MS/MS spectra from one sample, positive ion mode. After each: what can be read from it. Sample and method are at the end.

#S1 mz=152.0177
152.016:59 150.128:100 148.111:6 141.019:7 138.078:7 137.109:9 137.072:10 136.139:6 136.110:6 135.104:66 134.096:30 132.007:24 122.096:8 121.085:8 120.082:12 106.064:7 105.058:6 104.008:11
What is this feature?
No confident match or formula. It comes off at 177 s.

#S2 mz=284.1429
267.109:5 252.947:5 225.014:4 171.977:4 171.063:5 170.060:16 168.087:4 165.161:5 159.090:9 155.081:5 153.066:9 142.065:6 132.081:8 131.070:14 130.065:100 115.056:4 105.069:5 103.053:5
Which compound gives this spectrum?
Tentatively cyclo(L-Trp-L-Pro), O=C1NC(Cc2c[nH]c3ccccc23)C(=O)N2CCCC12 or a related isomer (C16H17N3O2, [M+H]+). Confidence 0.57. It comes off at 240 s.
Annotated peaks: 170.060 C11H8NO+ | 159.090 C10H11N2+ | 155.081 C7H11N2O2+ | 153.066 C7H9N2O2+ | 142.065 C10H8N+ | 132.081 C9H10N+ | 130.065 C9H8N+ | 105.069 C8H9+ | 103.053 C8H7+
Candidates for C16H17N3O2 [M+H]+, with the chance of each: cyclo(L-Trp-L-Pro), O=C1NC(Cc2c[nH]c3ccccc23)C(=O)N2CCCC12, p=0.57 | something else, p=0.43

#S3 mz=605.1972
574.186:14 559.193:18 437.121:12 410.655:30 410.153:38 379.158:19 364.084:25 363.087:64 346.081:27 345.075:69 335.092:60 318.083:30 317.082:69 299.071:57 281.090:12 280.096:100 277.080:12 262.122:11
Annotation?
Precursor loses CH2O2 to 559.193, C12H20O10 to 281.090. Ranked ion formulas (unconfirmed): C28H33N2O13+, score 0.09. It comes off at 120 s.

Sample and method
Organism: Veillonella sp. 6127
MS platform: maXis
Preparation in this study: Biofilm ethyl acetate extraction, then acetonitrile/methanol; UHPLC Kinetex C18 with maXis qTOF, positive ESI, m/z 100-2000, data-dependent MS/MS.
Sample: material: biofilm extract
Dataset: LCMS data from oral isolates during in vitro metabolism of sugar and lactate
Keywords: oral bacteria
MassIVE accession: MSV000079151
